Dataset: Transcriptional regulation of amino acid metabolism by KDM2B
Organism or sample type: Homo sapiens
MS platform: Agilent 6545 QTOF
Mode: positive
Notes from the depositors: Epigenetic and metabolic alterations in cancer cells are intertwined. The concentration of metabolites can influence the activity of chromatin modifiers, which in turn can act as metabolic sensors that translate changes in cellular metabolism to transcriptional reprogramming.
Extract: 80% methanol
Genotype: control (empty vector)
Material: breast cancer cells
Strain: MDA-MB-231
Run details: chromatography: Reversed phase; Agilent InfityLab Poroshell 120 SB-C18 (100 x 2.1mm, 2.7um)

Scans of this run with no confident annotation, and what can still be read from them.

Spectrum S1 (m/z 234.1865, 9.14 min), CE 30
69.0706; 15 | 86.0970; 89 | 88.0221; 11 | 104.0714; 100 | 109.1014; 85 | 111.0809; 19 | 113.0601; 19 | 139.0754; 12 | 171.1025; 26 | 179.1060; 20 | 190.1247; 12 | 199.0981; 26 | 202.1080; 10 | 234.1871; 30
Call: Low-mass fragments fit 111.0809 C7H11O+, 109.1014 C8H13+, 86.0970 C5H12N+, 69.0706 C5H9+. Commonly read as 86.0970 (leucine or isoleucine immonium), though other structures fit.

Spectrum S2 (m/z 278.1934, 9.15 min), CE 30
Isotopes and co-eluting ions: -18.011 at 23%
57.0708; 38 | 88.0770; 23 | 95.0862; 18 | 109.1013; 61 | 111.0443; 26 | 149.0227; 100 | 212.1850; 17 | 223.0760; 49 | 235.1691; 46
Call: Low-mass fragments fit 109.1013 C8H13+, 95.0862 C7H11+.

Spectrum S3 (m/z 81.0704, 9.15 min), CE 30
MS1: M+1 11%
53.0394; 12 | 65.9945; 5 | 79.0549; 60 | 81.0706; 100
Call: Mass differences fit C2H4 to 53.0394. Low-mass fragments fit 79.0549 C6H7+.

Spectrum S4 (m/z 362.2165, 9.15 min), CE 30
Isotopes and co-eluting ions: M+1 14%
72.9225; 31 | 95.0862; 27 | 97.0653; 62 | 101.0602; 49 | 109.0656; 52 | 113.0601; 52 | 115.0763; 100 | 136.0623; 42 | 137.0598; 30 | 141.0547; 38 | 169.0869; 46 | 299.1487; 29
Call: Tentative composition C17H32NO7+.
Peak assignments: m/z 95.0862 C7H11+ | m/z 97.0653 C6H9O+ | m/z 101.0602 C5H9O2+ | m/z 109.0656 C7H9O+ | m/z 113.0601 C6H9O2+ | m/z 115.0763 C6H11O2+ | m/z 137.0598 C8H9O2+ | m/z 141.0547 C7H9O3+ | m/z 169.0869 C9H13O3+

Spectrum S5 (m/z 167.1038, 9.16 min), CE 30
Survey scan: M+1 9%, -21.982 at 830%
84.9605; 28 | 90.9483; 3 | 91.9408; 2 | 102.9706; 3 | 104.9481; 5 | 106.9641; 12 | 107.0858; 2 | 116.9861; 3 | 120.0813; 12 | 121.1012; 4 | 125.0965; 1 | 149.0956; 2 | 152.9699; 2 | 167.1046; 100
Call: Low-mass fragments fit 125.0965 C8H13O+, 120.0813 C8H10N+. Commonly read as 120.0813 (phenylalanine immonium), though other structures fit.

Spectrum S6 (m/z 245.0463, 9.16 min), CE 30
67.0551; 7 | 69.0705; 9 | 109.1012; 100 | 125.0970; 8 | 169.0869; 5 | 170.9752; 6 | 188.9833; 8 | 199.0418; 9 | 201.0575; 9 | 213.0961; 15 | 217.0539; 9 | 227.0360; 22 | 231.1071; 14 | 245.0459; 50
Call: Mass differences fit H2O to 227.0360. Low-mass fragments fit 109.1012 C8H13+. Candidate ion formulas, none certain: C10H13O5S+ (score 0.34, explains 45%).

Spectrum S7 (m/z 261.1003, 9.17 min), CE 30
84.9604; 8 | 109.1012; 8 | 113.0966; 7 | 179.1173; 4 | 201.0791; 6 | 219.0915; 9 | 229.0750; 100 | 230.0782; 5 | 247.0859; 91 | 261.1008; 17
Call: Mass differences fit CH4O to 229.0750. Low-mass fragments fit 113.0966 C7H13O+, 109.1012 C8H13+.

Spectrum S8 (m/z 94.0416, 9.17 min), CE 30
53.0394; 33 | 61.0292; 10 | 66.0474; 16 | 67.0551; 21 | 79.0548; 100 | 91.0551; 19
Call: Mass differences fit CO to 66.0474.

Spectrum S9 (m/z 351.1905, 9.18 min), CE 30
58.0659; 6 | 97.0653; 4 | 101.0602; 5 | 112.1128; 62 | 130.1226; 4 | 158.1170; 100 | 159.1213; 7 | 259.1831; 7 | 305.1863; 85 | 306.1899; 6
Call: Likely formula C18H26N2O5 ([M+H]+, ion C18H27N2O5+). Class: Carboxylic acids and derivatives.
Peak assignments: m/z 58.0659 C3H8N+ | m/z 97.0653 C6H9O+ | m/z 101.0602 C5H9O2+ | m/z 112.1128 C7H14N+ | m/z 130.1226 C7H16NO+ | m/z 305.1863 C17H25N2O3+ loss of CH2O2
Candidates for C18H26N2O5 [M+H]+, with the chance of each: CC(C)CC(NC(C)C(=O)NC(Cc1ccccc1)C(=O)O)C(=O)O, p=0.45 | CC(C)CC(NC(C)C(=O)O)C(=O)NC(Cc1ccccc1)C(=O)O, p=0.12 | CCC(C)C(NC(C)C(=O)NC(Cc1ccccc1)C(=O)O)C(=O)O (in silico), p=0.05 | not listed, p=0.38

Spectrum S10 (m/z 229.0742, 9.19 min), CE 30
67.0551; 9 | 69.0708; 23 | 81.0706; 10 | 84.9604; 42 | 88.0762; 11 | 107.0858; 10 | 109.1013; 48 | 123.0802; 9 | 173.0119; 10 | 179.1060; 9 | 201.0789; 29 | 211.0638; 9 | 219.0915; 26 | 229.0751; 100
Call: Mass differences fit H2O to 211.0638, C4H8 to 173.0119. Low-mass fragments fit 109.1013 C8H13+, 107.0858 C8H11+, 88.0762 C4H10NO+, 81.0706 C6H9+.

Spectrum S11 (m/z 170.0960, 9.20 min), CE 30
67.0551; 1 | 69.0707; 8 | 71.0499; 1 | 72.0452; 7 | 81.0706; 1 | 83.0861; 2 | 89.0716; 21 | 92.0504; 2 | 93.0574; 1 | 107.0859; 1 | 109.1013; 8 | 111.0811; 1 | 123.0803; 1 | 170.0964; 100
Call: The ion is C12H12N+.

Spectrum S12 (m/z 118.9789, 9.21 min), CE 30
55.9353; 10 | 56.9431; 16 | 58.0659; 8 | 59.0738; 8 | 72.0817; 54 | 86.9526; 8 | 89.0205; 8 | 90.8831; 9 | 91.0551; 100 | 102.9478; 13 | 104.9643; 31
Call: Reads as inorganic or metal-containing ion. A better scan would help confirm this.

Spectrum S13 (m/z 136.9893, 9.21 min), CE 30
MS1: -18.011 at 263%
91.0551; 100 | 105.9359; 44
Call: Reads as iron adduct ion (FeC2H9O3+). A better scan would help confirm this.

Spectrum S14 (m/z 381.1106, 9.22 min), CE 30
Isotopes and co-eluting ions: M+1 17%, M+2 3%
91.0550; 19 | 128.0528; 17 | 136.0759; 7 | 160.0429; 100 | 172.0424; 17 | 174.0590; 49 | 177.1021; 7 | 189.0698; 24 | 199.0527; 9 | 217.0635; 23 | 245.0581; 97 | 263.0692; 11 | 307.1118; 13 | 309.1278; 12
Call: Likely formula C17H20N2O6S ([M+H]+, ion C17H21N2O6S+). Class: Carboxylic acids and derivatives.
Peak assignments: m/z 91.0550 C7H7+ | m/z 128.0528 C6H10NS+ | m/z 136.0759 C8H10NO+ | m/z 160.0429 C6H10NO2S+ | m/z 172.0424 C7H10NO2S+ | m/z 174.0590 C7H12NO2S+ | m/z 177.1021 C10H13N2O+ | m/z 307.1118 C15H19N2O3S+ loss of C2H2O3 | m/z 309.1278 C15H21N2O3S+ loss of C2O3
Candidates for C17H20N2O6S [M+H]+, with the chance of each: CC1(C)SC(C(NC(=O)Cc2ccccc2)C(=O)O)N(C=O)C1C(=O)O, p=0.43 | not listed, p=0.57

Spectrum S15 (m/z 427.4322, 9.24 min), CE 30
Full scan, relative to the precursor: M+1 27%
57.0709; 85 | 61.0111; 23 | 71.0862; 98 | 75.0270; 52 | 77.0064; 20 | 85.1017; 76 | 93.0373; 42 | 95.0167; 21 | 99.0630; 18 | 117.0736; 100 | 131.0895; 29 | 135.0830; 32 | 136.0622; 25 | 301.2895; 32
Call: Low-mass fragments fit 136.0622 C5H6N5+, 85.1017 C6H13+, 71.0862 C5H11+. Commonly read as 136.0622 (protonated adenine), though other structures fit.

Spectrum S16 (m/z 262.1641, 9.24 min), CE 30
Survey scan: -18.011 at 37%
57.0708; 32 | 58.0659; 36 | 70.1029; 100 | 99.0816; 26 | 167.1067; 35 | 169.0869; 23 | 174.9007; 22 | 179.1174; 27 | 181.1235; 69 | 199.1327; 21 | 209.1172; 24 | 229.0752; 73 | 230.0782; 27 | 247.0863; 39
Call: Tentative composition C12H24NO5+. A better scan would help confirm this.

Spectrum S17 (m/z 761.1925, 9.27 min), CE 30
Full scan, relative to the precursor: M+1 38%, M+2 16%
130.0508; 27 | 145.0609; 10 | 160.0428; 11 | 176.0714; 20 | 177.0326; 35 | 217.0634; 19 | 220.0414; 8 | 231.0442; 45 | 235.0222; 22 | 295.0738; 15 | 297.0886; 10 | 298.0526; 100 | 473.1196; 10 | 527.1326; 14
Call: Low-mass fragments fit 145.0609 C5H9N2O3+, 130.0508 C5H8NO3+.

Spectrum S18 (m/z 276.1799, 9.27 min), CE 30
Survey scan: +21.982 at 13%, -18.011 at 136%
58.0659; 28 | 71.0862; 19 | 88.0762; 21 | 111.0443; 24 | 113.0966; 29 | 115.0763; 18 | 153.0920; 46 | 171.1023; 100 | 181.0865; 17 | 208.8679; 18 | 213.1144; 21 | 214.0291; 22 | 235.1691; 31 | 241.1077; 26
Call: Tentative composition C13H26NO5+.
Peak assignments: m/z 58.0659 C3H8N+ | m/z 71.0862 C5H11+ | m/z 88.0762 C4H10NO+ | m/z 111.0443 C6H7O2+ | m/z 113.0966 C7H13O+ | m/z 115.0763 C6H11O2+ | m/z 171.1023 C9H15O3+ | m/z 181.0865 C10H13O3+ loss of C3H13NO2

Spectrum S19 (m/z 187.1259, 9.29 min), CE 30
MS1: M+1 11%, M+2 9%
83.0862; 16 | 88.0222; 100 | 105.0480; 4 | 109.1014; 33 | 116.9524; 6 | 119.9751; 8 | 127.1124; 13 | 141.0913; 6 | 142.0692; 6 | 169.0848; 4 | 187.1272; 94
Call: Tentatively 3-cyclohexyl-1,1-dimethylthiourea, CN(C)C(=S)NC1CCCCC1 (C9H18N2S, [M+H]+).
Peak assignments: m/z 83.0862 C6H11+ | m/z 88.0222 C3H6NS+ loss of C6H13N | m/z 105.0480 C3H9N2S+ loss of C6H10 | m/z 109.1014 C8H13+ loss of CH6N2S | m/z 142.0692 C7H12NS+ loss of C2H7N | m/z 187.1272 C9H19N2S+ (precursor)
Candidates for C9H18N2S [M+H]+, with the chance of each: 3-cyclohexyl-1,1-dimethylthiourea, CN(C)C(=S)NC1CCCCC1, p=0.59 | not listed, p=0.41

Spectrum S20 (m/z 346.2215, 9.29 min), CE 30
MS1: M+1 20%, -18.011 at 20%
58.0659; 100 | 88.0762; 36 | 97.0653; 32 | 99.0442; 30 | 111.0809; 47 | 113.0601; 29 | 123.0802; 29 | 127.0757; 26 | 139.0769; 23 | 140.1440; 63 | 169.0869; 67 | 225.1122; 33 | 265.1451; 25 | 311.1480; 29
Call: Tentative composition C17H32NO6+.
Peak assignments: m/z 58.0659 C3H8N+ | m/z 88.0762 C4H10NO+ | m/z 97.0653 C6H9O+ | m/z 99.0442 C5H7O2+ | m/z 111.0809 C7H11O+ | m/z 113.0601 C6H9O2+ | m/z 123.0802 C8H11O+ | m/z 127.0757 C7H11O2+ | m/z 140.1440 C9H18N+ | m/z 169.0869 C9H13O3+ | m/z 265.1451 C15H21O4+ loss of C2H11NO2

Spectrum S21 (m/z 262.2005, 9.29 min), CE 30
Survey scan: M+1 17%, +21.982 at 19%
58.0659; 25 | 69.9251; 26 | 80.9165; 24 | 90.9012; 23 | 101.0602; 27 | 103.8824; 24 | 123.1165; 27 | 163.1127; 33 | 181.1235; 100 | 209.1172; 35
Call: Tentative composition C13H28NO4+.
Peak assignments: m/z 58.0659 C3H8N+ | m/z 101.0602 C5H9O2+ | m/z 123.1165 C9H15+ | m/z 163.1127 C11H15O+ loss of C2H13NO3 | m/z 181.1235 C11H17O2+ loss of C2H11NO2
Candidates for C13H24O4 [M+NH4]+, with the chance of each: CCOC(=O)C(C)C(O)C1CCOC(C)(C)C1, p=0.20 | not listed, p=0.80

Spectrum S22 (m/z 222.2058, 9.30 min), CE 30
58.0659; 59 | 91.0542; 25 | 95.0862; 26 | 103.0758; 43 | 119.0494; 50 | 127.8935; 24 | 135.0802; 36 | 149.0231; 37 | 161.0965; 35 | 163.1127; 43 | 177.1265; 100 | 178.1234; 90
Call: Not annotated.

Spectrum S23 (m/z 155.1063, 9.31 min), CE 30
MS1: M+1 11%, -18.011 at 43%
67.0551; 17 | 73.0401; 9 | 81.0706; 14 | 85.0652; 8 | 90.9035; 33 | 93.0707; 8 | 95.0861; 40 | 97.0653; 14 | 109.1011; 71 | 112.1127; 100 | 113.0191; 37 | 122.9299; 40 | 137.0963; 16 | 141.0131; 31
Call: Likely formula C9H14O2 ([M+H]+, ion C9H15O2+). Some main peaks are unassigned, so the spectrum may be mixed.

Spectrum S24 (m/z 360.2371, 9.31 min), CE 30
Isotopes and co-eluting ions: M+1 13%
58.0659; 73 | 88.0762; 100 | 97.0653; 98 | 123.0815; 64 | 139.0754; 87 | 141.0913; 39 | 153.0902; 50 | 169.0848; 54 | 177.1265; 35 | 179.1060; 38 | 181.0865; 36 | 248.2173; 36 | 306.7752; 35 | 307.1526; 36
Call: Tentative composition C18H34NO6+.
Peak assignments: m/z 58.0659 C3H8N+ | m/z 88.0762 C4H10NO+ | m/z 97.0653 C6H9O+ | m/z 123.0815 C8H11O+ | m/z 139.0754 C8H11O2+ | m/z 141.0913 C8H13O2+ | m/z 181.0865 C10H13O3+

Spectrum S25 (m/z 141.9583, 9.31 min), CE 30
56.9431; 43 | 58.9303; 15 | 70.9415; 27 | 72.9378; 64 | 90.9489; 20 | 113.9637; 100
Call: Reads as inorganic or metal-containing ion.

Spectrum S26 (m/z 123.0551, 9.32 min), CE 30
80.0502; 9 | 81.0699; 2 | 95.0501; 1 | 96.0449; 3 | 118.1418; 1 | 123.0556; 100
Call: Tentatively Isonicotinamide, NC(=O)c1ccncc1 or a related isomer (C6H6N2O, [M+H]+). Class: Pyridines and derivatives.
Peak assignments: m/z 80.0502 C5H6N+ loss of HNCO | m/z 96.0449 C5H6NO+ loss of HCN | m/z 123.0556 C6H7N2O+ (precursor)
Candidates for C6H6N2O [M+H]+, with the chance of each: Nicotinamide, NC(=O)c1cccnc1, p=0.30 | Isonicotinamide, NC(=O)c1ccncc1, p=0.30 | not listed, p=0.40

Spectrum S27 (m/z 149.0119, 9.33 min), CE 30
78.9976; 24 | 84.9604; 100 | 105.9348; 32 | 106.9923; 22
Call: Reads as inorganic or metal-containing ion.

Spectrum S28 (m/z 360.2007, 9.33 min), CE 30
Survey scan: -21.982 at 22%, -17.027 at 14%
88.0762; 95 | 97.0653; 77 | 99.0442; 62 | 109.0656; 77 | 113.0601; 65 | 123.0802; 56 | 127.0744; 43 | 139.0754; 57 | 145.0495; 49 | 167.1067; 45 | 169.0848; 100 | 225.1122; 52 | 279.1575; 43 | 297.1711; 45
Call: Tentative composition C17H30NO7+.
Peak assignments: m/z 88.0762 C4H10NO+ | m/z 97.0653 C6H9O+ | m/z 99.0442 C5H7O2+ | m/z 109.0656 C7H9O+ | m/z 113.0601 C6H9O2+ | m/z 123.0802 C8H11O+ | m/z 139.0754 C8H11O2+ | m/z 145.0495 C6H9O4+ | m/z 167.1067 C10H15O2+ | m/z 225.1122 C12H17O4+ | m/z 297.1711 C16H25O5+ loss of CH5NO2

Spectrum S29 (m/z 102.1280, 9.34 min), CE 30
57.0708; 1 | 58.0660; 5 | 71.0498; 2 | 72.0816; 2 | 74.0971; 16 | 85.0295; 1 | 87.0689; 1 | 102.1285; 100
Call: Likely Triethylamine, CCN(CC)CC (C6H15N, [M+H]+).
Peak assignments: m/z 57.0708 C4H9+ loss of C2H7N | m/z 58.0660 C3H8N+ loss of C3H8 | m/z 72.0816 C4H10N+ loss of C2H6 | m/z 74.0971 C4H12N+ loss of C2H4 | m/z 102.1285 C6H16N+ (precursor)
Candidates for C6H15N [M+H]+, with the chance of each: Triethylamine, CCN(CC)CC, p=0.76 | not listed, p=0.24
